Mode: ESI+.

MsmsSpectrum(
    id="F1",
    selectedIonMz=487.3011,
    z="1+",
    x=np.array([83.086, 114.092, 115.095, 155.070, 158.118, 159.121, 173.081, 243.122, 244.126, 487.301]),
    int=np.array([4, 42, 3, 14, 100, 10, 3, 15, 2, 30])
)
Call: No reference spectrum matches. Formula candidates: C24H43N2O8+ (score 0.33, explains 86%). tR 2.1 min.

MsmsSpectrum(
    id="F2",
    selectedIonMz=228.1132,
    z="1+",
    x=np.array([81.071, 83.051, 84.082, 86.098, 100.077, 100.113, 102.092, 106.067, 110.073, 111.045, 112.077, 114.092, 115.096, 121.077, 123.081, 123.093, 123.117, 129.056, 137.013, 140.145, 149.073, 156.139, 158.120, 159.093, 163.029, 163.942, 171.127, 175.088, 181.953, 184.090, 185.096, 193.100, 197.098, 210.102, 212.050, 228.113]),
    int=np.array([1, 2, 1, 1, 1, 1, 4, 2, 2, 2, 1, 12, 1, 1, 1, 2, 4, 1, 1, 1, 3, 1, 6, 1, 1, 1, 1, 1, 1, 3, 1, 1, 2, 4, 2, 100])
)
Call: Tentative composition C13H14N3O+. tR 2.1 min.

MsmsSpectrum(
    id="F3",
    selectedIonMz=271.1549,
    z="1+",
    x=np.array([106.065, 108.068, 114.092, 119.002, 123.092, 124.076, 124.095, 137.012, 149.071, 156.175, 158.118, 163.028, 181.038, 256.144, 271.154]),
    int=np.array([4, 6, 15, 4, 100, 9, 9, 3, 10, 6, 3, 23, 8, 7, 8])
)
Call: Tentative composition C15H19N4O+. Estimated probability 0.54. tR 2.1 min.
Assigned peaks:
- 106.065 = C7H8N+
- 114.092 = C6H12NO+
- 123.092 = C7H11N2+
- 124.076 = C7H10NO+
- 149.071 = C8H9N2O+
- 271.154 = C15H19N4O+ (precursor)
Structure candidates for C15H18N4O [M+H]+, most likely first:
- 1,3-bis(5-amino-2-methylphenyl)urea, Cc1ccc(N)cc1NC(=O)Nc1cc(N)ccc1C, p=0.23
- 1,3-bis(3-amino-4-methylphenyl)urea, Cc1ccc(NC(=O)Nc2ccc(C)c(N)c2)cc1N, p=0.07
- none of these, p=0.70

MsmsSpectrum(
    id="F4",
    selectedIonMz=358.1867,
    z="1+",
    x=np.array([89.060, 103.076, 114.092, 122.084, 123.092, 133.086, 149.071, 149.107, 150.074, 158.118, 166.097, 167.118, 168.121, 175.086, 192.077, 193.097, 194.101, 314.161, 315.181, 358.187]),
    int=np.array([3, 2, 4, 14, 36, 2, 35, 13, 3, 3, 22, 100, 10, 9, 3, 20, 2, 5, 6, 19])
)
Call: Ion C18H24N5O3+, likely [M+H]+ of C18H23N5O3; structure open. Estimated probability 0.87. tR 2.1 min.
Assigned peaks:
- 114.092 = C6H12NO+
- 123.092 = C7H11N2+
- 149.071 = C8H9N2O+
- 149.107 = C9H13N2+
- 166.097 = C8H12N3O+
- 167.118 = C9H15N2O+
- 175.086 = C10H11N2O+
- 193.097 = C10H13N2O2+
- 314.161 = C16H20N5O2+ (loss of C2H4O)
- 315.181 = C17H23N4O2+ (loss of HNCO)
- 358.187 = C18H24N5O3+ (precursor)

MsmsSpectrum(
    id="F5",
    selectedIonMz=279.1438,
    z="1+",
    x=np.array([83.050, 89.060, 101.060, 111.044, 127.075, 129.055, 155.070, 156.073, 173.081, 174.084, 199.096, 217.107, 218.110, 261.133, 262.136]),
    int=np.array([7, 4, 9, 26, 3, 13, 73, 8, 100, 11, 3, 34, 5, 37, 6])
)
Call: [M+H]+ of C12H22O7; a weak lead is O=C(CCCCC(=O)OCCOCCO)OCCO or something close to it. Likely class: Fatty Acyls. Estimated probability 0.52. tR 2.1 min.
Assigned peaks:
- 83.050 = C5H7O+
- 89.060 = C4H9O2+
- 101.060 = C5H9O2+
- 111.044 = C6H7O2+
- 129.055 = C6H9O3+
- 217.107 = C10H17O5+ (loss of C2H6O2)
- 261.133 = C12H21O6+ (loss of H2O)
Structure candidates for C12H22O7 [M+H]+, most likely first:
- O=C(CCCCC(=O)OCCOCCO)OCCO, p=0.27
- 6-[2-[2-(2-hydroxyethoxy)ethoxy]ethoxy]-6-oxohexanoic acid, O=C(O)CCCCC(=O)OCCOCCOCCO, p=0.03
- none of these, p=0.70

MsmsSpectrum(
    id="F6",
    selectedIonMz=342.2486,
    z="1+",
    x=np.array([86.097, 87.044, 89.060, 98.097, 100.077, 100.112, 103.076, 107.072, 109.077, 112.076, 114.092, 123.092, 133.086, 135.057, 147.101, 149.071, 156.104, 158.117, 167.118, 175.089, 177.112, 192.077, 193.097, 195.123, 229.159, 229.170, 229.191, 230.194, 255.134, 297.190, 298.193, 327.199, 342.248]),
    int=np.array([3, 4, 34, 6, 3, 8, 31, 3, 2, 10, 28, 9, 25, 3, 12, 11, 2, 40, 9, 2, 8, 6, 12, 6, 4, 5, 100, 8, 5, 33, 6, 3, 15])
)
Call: Tentative composition C15H36NO7+. A better scan would help confirm this. Estimated probability 0.81. tR 2.0 min.
Assigned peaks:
- 89.060 = C4H9O2+
- 103.076 = C5H11O2+
- 133.086 = C6H13O3+
- 147.101 = C7H15O3+
- 158.117 = C8H16NO2+
- 177.112 = C8H17O4+
- 195.123 = C8H19O5+
- 297.190 = C13H29O7+ (loss of C2H7N)
- 342.248 = C15H36NO7+ (precursor)

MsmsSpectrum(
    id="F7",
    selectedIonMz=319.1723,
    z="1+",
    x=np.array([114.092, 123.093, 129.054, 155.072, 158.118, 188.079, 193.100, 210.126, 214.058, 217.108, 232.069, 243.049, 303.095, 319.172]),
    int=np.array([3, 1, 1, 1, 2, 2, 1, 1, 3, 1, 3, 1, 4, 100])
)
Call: Tentative composition C13H28NaO7+. Another ion of the same compound would help confirm this. tR 2.1 min.

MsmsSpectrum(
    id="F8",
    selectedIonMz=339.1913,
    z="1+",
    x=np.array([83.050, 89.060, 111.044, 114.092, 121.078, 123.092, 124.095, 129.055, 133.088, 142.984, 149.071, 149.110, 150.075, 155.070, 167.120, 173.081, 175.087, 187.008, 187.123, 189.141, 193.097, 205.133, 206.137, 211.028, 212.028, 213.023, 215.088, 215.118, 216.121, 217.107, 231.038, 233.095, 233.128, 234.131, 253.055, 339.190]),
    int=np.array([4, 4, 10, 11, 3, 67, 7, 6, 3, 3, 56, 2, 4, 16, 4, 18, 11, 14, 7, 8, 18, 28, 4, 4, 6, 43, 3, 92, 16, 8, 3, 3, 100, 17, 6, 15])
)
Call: Ion C17H27N2O5+, likely [M+H]+ of C17H26N2O5; structure open. Estimated probability 0.78. tR 2.2 min.
Assigned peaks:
- 83.050 = C5H7O+
- 111.044 = C6H7O2+
- 114.092 = C6H12NO+
- 123.092 = C7H11N2+
- 129.055 = C6H9O3+
- 149.071 = C8H9N2O+
- 175.087 = C10H11N2O+
- 187.123 = C12H15N2+
- 193.097 = C10H13N2O2+
- 205.133 = C12H17N2O+
- 217.107 = C10H17O5+
- 233.128 = C13H17N2O2+
- 339.190 = C17H27N2O5+ (precursor)

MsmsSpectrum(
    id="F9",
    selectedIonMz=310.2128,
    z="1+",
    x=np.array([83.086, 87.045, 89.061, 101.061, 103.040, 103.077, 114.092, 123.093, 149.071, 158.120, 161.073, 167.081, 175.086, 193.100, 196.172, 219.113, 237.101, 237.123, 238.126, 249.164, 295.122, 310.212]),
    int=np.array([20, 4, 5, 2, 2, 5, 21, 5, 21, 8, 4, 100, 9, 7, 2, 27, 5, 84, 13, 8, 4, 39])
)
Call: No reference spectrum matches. Formula candidates: C16H28N3O3+ (score 0.55, explains 60%). The first would be C16H27N3O3 as [M+H]+. If C16H28N3O3+: main product ions: 237.123 C12H17N2O3+, 167.081 C8H11N2O2+, 149.071 C8H9N2O+, 114.092 C6H12NO+, 103.077 C5H11O2+, 87.045 C4H7O2+, 83.086 C6H11+. tR 2.0 min.

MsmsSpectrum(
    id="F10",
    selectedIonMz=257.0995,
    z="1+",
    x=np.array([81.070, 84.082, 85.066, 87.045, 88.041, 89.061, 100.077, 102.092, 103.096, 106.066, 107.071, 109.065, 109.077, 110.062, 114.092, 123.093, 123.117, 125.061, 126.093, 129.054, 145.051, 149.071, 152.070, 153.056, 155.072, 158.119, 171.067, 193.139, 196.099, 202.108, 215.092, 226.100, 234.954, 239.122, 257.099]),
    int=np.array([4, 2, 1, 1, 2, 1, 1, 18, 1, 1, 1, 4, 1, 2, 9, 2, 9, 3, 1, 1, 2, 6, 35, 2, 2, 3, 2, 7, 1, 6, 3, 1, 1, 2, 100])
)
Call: Tentative composition C10H18NaO6+. Another ion of the same compound would help confirm this. tR 2.1 min.

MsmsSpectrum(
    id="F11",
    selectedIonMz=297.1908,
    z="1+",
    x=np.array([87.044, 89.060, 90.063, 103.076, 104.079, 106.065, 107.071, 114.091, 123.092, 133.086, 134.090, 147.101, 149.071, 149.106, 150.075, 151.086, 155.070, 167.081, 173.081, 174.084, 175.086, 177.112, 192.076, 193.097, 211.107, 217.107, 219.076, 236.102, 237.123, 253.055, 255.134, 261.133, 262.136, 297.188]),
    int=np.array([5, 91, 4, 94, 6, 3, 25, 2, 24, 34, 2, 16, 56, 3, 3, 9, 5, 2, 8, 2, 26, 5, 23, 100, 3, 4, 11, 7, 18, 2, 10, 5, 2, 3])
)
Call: Composition C13H29O7+; not identified further. Estimated probability 0.99. tR 2.0 min.
Assigned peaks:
- 87.044 = C4H7O2+
- 89.060 = C4H9O2+
- 103.076 = C5H11O2+
- 107.071 = C4H11O3+
- 133.086 = C6H13O3+
- 147.101 = C7H15O3+
- 177.112 = C8H17O4+
- 217.107 = C10H17O5+ (loss of C3H12O2)
- 297.188 = C13H29O7+ (precursor)

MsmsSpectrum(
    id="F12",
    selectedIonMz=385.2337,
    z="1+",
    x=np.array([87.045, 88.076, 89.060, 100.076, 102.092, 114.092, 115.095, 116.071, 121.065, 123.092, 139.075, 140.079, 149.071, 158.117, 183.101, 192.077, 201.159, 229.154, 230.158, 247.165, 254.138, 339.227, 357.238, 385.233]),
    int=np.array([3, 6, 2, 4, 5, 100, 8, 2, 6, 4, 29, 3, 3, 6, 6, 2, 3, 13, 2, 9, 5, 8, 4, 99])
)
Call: Ion C19H33N2O6+, likely [M+H]+ of C19H32N2O6; structure open. A better scan would help confirm this. Estimated probability 0.74. tR 2.2 min.
Assigned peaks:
- 88.076 = C4H10NO+
- 100.076 = C5H10NO+
- 102.092 = C5H12NO+
- 114.092 = C6H12NO+
- 121.065 = C8H9O+
- 139.075 = C8H11O2+
- 158.117 = C8H16NO2+
- 183.101 = C10H15O3+
- 229.154 = C11H21N2O3+
- 247.165 = C11H23N2O4+
- 254.138 = C13H20NO4+
- 339.227 = C18H31N2O4+ (loss of CH2O2)
- 357.238 = C18H33N2O5+ (loss of CO)
- 385.233 = C19H33N2O6+ (precursor)

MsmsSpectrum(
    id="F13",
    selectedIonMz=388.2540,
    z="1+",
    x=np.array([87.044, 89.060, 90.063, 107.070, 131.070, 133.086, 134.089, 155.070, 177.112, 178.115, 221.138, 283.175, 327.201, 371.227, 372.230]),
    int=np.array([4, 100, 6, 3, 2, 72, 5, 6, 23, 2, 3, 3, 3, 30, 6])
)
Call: Likely Octaethylene glycol, OCCOCCOCCOCCOCCOCCOCCOCCO (C16H34O9, [M+NH4]+). Likely class: Organooxygen compounds. Estimated probability 0.90. tR 2.1 min.
Assigned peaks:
- 89.060 = C4H9O2+
- 133.086 = C6H13O3+
- 177.112 = C8H17O4+
- 371.227 = C16H35O9+ (loss of NH3)
Structure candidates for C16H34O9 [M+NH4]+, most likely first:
- Octaethylene glycol, OCCOCCOCCOCCOCCOCCOCCOCCO, p=0.90
- none of these, p=0.10

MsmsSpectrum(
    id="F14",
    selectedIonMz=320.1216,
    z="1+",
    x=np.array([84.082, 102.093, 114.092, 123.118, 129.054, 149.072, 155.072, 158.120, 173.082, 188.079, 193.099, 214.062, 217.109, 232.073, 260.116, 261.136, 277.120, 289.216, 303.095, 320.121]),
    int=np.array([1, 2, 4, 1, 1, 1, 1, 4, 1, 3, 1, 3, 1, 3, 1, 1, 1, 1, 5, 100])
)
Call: Ion C13H19N3NaO5+, likely [M+Na]+ of C13H19N3O5; structure open. Estimated probability 0.77. tR 2.1 min.
Assigned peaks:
- 84.082 = C5H10N+
- 102.093 = C5H12NO+
- 114.092 = C6H12NO+
- 123.118 = C9H15+
- 149.072 = C8H9N2O+
- 188.079 = C8H11N3NaO+
- 193.099 = C10H13N2O2+
- 214.062 = C11H8N3O2+
- 217.109 = C10H17O5+
- 232.073 = C11H10N3O3+ (loss of C2H9NaO2)
- 303.095 = C13H16N2NaO5+ (loss of NH3)
- 320.121 = C13H19N3NaO5+ (precursor)

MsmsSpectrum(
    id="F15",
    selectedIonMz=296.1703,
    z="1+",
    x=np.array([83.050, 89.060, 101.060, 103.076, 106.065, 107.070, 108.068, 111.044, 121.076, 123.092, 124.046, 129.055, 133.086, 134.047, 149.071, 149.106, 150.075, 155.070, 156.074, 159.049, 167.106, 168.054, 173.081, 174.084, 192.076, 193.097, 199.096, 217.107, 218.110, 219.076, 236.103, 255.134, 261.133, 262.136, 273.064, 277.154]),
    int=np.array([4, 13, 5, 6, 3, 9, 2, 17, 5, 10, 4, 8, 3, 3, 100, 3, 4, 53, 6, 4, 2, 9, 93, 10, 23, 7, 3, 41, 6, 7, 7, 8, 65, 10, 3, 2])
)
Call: Composition C12H26NO7+; not identified further. Much of the strong signal is not assigned to this ion. tR 2.1 min.

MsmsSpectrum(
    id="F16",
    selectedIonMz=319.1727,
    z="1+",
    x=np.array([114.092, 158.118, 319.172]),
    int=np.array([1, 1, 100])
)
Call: Composition C13H28NaO7+; not identified further. Another ion of the same compound would help confirm this. tR 2.0 min.

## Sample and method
Organism or sample type: Homo sapiens
Mass spectrometer: Q Exactive
Preparation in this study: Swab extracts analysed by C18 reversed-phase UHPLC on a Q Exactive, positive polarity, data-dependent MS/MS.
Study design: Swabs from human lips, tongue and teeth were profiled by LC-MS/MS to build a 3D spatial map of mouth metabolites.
Material: mouth swab
Method: C18 RP-UHPLC, Q Exactive, positive mode
Title: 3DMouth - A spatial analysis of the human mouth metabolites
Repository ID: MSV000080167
